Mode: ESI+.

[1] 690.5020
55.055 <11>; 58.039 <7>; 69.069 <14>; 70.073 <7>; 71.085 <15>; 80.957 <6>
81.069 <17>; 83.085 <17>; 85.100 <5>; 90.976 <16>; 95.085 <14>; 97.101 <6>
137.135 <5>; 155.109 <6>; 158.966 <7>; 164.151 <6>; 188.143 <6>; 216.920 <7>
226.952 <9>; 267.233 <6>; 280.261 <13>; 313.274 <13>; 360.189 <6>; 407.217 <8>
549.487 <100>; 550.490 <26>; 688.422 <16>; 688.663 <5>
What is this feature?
Fragments with one fitting formula: 71.085 C5H11+, 69.069 C5H9+, 55.055 C4H7+. No formula scored well. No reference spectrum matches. Retention time: 19.9 min.

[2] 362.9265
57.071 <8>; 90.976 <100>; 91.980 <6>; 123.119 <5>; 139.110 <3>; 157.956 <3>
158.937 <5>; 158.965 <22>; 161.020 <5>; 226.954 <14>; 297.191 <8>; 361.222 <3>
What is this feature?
Reads as salt cluster ion (C5H5O10Na6+). Retention time: 19.9 min.

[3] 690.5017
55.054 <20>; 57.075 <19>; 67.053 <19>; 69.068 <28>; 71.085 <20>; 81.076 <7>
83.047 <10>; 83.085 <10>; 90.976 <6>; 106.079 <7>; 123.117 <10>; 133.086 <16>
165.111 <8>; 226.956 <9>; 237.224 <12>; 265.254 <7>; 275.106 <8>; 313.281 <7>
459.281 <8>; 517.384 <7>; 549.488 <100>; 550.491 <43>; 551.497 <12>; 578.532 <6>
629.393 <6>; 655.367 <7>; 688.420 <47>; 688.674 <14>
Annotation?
Fragments with one fitting formula: 133.086 C6H13O3+, 83.085 C6H11+, 71.085 C5H11+, 55.054 C4H7+. Often a marker: 133.086 (polyethylene glycol unit); isomers are possible. No formula scored well. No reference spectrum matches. Retention time: 19.9 min.

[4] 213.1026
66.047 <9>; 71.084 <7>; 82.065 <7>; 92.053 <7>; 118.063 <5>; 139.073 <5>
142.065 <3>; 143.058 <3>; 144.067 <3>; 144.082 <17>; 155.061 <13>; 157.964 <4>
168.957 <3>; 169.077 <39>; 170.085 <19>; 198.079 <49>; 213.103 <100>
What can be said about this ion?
Ion C13H13N2O+, likely [M+H]+ of C13H12N2O; structure open. A better scan would help confirm this. Retention time: 19.9 min.
Possible structures for C13H12N2O [M+H]+ (probability): Harmine, COc1ccc2c(c1)[nH]c1c(C)nccc12, p=0.35; 6-Methoxyharman, COc1ccc2[nH]c3c(C)nccc3c2c1, p=0.15; 7-methoxy-1-methyl-5H-pyrido[4,3-b]indole, COc1ccc2c(c1)[nH]c1ccnc(C)c12, p=0.03; 7-methoxy-3-methyl-9H-pyrido[3,4-b]indole, COc1ccc2c(c1)[nH]c1cnc(C)cc12, p=0.03; something else, p=0.44

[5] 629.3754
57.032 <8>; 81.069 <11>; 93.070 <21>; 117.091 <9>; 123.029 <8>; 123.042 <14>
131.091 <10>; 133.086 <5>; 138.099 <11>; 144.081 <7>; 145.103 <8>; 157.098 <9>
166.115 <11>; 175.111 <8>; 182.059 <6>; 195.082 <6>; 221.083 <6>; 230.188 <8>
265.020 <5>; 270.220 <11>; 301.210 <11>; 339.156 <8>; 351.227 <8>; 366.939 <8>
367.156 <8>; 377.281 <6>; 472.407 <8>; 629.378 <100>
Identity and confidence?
Fragments with one fitting formula: 133.086 C6H13O3+, 117.091 C6H13O2+, 93.070 C7H9+, 81.069 C6H9+. Often a marker: 133.086 (polyethylene glycol unit); isomers are possible. No formula scored well. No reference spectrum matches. Retention time: 20.0 min.

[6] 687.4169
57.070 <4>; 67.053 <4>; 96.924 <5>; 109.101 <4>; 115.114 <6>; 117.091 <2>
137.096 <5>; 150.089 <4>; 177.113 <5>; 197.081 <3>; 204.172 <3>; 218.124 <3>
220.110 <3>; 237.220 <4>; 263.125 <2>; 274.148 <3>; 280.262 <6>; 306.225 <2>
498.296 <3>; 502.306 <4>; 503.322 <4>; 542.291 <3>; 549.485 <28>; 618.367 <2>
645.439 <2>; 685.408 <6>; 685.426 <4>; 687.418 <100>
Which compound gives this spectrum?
Fragments with one fitting formula: 137.096 C9H13O+, 117.091 C6H13O2+, 109.101 C8H13+, 57.070 C4H9+. No formula scored well. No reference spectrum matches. Retention time: 20.0 min.

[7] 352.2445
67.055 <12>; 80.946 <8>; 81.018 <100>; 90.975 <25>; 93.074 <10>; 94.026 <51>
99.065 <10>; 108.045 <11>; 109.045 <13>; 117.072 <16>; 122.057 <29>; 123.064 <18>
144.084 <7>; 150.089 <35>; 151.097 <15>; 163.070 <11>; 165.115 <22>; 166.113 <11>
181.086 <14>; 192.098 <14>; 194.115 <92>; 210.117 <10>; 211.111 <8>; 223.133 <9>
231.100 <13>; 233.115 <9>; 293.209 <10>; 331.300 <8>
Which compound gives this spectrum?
Ion C18H35NNaO4+, likely [M+Na]+ of C18H35NO4; structure open. Retention time: 20.0 min.
Possible structures for C18H35NO4 [M+Na]+ (probability): CCCCCCCCC1OOC(CCCCCCCC(N)=O)O1 (in silico), p=0.19; something else, p=0.81

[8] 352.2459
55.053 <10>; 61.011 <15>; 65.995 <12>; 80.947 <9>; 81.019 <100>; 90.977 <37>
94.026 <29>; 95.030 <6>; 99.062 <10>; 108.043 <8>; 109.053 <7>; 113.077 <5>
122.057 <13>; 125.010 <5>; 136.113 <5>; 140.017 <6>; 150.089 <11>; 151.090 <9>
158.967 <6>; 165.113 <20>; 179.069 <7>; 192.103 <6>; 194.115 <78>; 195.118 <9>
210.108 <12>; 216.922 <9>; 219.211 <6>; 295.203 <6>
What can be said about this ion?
Ion C18H35NNaO4+, likely [M+Na]+ of C18H35NO4; structure open. Retention time: 20.0 min.
Possible structures for C18H35NO4 [M+Na]+ (probability): CCCCCCCCC1OOC(CCCCCCCC(N)=O)O1 (in silico), p=0.19; something else, p=0.81

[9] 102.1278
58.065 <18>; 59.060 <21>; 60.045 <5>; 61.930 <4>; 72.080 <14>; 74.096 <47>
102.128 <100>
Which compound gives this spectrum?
Mass differences fit C2H4 to 74.096. Tentatively Triethylamine, CCN(CC)CC (C6H15N, [M+H]+). Class: Organonitrogen compounds. A better scan would help confirm this. Retention time: 20.0 min.
Possible structures for C6H15N [M+H]+ (probability): Triethylamine, CCN(CC)CC, p=0.63; hexylamine, CCCCCCN, p=0.03; something else, p=0.34

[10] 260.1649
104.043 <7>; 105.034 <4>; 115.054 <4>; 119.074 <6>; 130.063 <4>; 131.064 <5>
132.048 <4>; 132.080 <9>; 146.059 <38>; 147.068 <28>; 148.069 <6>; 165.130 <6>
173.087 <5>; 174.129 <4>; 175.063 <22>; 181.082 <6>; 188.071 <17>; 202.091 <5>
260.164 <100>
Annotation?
Composition C16H22NO2+; not identified further. A better scan would help confirm this. Retention time: 20.0 min.

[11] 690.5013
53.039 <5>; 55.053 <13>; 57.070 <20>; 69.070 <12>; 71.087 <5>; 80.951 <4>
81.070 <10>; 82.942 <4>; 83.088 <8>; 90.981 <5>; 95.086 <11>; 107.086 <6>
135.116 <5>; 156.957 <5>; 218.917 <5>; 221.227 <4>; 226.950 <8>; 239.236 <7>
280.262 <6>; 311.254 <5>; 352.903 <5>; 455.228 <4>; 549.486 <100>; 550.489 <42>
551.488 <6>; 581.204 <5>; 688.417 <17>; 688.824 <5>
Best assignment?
Fragments with one fitting formula: 81.070 C6H9+, 69.070 C5H9+, 57.070 C4H9+. No formula scored well. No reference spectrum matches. Retention time: 20.0 min.

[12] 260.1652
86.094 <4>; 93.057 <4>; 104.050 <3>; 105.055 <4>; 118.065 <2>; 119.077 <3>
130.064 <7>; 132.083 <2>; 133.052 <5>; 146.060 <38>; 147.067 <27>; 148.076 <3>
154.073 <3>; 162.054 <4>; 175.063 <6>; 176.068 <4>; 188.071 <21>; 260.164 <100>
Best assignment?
[M+H]+ of C16H21NO2, probably 2-heptyl-3-hydroxy-4(1H)-Quinolone, CCCCCCCc1nc2ccccc2c(O)c1O. Class: Quinolines and derivatives. Retention time: 20.0 min.
Possible structures for C16H21NO2 [M+H]+ (probability): 2-heptyl-3-hydroxy-4(1H)-Quinolone, CCCCCCCc1nc2ccccc2c(O)c1O, p=0.70; something else, p=0.30

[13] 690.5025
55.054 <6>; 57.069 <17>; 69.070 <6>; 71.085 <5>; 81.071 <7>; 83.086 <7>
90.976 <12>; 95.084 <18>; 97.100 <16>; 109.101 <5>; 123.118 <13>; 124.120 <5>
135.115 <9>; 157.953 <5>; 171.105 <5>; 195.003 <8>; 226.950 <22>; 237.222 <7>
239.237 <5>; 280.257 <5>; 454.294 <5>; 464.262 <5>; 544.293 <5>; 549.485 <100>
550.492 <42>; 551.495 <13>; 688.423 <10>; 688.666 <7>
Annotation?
Mass differences fit C2H8NO4P to 549.485. Fragments with one fitting formula: 109.101 C8H13+, 83.086 C6H11+, 71.085 C5H11+, 69.070 C5H9+, 55.054 C4H7+. No formula scored well. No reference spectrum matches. Retention time: 20.0 min.

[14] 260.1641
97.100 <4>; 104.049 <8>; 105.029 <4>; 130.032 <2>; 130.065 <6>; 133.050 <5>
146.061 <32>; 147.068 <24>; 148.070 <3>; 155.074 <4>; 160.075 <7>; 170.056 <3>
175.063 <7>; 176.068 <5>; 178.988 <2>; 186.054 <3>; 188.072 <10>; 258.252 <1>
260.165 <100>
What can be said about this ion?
Tentatively 2-heptyl-3-hydroxy-4(1H)-Quinolone, CCCCCCCc1nc2ccccc2c(O)c1O or a related isomer (C16H21NO2, [M+H]+). A better scan would help confirm this. Retention time: 20.0 min.
Possible structures for C16H21NO2 [M+H]+ (probability): 2-heptyl-3-hydroxy-4(1H)-Quinolone, CCCCCCCc1nc2ccccc2c(O)c1O, p=0.38; something else, p=0.62

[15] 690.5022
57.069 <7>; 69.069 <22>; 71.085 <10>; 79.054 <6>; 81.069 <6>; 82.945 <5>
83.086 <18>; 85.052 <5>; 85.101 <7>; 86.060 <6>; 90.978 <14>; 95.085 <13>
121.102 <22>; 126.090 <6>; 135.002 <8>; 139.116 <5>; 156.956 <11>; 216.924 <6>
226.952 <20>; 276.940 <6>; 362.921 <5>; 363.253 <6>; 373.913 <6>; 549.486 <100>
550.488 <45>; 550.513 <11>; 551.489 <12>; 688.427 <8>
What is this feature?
Fragments with one fitting formula: 86.060 C4H8NO+, 85.101 C6H13+, 83.086 C6H11+, 79.054 C6H7+, 71.085 C5H11+. No formula scored well. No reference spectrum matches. Retention time: 20.0 min.

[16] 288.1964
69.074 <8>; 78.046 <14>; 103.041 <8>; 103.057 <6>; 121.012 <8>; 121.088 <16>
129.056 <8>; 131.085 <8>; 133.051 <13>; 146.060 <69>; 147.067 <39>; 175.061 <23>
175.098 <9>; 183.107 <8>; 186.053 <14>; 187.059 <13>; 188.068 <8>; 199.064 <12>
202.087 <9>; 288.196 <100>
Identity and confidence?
Ion formula probably C18H26NO2+. Retention time: 20.0 min.

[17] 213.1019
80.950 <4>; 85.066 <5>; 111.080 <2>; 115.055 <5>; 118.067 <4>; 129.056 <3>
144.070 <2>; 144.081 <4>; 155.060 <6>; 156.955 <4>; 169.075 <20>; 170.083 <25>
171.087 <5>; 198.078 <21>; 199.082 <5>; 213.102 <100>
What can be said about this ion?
[M+H]+ of C13H12N2O, probably Harmine, COc1ccc2c(c1)[nH]c1c(C)nccc12. Retention time: 20.0 min.
Possible structures for C13H12N2O [M+H]+ (probability): Harmine, COc1ccc2c(c1)[nH]c1c(C)nccc12, p=0.85; something else, p=0.15

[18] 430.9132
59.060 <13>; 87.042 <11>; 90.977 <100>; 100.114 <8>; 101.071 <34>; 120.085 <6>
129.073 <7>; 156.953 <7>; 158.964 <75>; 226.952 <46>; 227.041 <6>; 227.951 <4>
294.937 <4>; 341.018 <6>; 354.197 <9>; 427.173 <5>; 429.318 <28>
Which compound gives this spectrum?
Likely inorganic or metal-containing ion. Retention time: 20.0 min.

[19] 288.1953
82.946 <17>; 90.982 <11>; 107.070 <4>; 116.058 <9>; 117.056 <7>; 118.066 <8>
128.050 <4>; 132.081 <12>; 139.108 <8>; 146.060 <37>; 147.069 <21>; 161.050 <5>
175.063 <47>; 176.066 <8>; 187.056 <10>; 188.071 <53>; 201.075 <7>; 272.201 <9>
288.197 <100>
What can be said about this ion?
Composition C18H26NO2+; not identified further. A better scan would help confirm this. Retention time: 20.0 min.

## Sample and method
Organism: Pseudomonas aeruginosa
Instrument: timsTOF Pro
Run details: medium: LB medium; material: bacterial cell pellet; extract: methanol; time: grown to OD600 about 2; method: reversed-phase C18 LC-MS, ESI positive, timsTOF Pro; strain: isolate CH4681
Dataset: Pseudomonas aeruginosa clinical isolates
Tags: Pseudomonas aeruginosa
MassIVE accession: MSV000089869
